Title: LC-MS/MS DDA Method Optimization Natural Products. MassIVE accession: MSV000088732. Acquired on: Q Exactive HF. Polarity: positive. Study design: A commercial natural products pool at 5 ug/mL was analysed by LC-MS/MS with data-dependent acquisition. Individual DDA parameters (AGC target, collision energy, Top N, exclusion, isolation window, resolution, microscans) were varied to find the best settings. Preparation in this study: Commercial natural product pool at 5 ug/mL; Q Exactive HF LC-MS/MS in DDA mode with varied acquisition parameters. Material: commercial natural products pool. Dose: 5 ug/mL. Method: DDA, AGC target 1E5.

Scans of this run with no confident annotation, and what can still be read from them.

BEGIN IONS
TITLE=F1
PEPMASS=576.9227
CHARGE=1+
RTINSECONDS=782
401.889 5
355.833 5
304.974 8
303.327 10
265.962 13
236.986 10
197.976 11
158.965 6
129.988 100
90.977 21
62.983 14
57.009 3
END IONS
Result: Likely inorganic or metal-containing ion. (p = 0.80)

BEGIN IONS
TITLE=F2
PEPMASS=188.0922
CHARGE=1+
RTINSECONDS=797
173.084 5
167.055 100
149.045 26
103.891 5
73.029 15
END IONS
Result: Likely siloxane background ion. (p = 0.95)

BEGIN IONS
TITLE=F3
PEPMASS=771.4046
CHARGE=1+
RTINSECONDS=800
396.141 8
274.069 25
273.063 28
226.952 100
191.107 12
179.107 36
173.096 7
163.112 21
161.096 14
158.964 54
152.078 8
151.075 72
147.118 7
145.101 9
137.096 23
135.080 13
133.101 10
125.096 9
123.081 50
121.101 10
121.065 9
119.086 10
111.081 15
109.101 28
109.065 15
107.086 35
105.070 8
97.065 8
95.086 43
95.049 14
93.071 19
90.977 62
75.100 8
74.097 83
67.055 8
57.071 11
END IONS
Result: Small ions: 163.112 C11H15O+, 145.101 C11H13+, 137.096 C9H13O+, 135.080 C9H11O+, 133.101 C10H13+, 125.096 C8H13O+, 123.081 C8H11O+, 121.101 C9H13+, 121.065 C8H9O+, 119.086 C9H11+, 109.101 C8H13+, 109.065 C7H9O+, 107.086 C8H11+, 105.070 C8H9+, 97.065 C6H9O+, 95.086 C7H11+, 95.049 C6H7O+.

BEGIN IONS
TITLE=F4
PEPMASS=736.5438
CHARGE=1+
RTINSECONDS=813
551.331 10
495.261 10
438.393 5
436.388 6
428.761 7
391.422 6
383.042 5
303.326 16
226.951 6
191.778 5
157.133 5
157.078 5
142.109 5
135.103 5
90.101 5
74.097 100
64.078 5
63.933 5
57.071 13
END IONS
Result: Small ions: 157.133 C8H17N2O+, 142.109 C5H12N5+.

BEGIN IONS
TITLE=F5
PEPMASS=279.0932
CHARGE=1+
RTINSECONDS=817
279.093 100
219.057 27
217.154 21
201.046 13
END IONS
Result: Tentative composition C18H16OP+.

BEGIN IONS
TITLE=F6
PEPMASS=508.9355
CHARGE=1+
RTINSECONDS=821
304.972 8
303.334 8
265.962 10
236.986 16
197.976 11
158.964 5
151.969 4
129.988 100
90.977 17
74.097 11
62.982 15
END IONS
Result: Likely inorganic or metal-containing ion. (p = 0.80)

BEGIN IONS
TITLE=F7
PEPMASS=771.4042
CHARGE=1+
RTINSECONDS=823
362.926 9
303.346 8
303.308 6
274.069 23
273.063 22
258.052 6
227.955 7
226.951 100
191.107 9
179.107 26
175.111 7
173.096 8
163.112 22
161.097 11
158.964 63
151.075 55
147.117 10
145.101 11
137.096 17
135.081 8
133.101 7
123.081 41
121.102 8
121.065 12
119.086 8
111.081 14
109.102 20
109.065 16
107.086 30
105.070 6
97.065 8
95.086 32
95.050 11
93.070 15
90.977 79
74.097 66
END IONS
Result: Small ions: 163.112 C11H15O+, 151.075 C9H11O2+, 147.117 C11H15+, 145.101 C11H13+, 137.096 C9H13O+, 135.081 C9H11O+, 123.081 C8H11O+, 121.102 C9H13+, 121.065 C8H9O+, 119.086 C9H11+, 111.081 C7H11O+, 109.102 C8H13+, 109.065 C7H9O+, 107.086 C8H11+, 105.070 C8H9+, 97.065 C6H9O+, 95.086 C7H11+, 95.050 C6H7O+, 93.070 C7H9+.

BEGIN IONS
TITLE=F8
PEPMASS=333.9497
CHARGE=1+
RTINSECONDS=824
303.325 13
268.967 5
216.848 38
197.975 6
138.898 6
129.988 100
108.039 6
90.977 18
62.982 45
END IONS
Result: Likely inorganic or metal-containing ion. (p = 0.80)
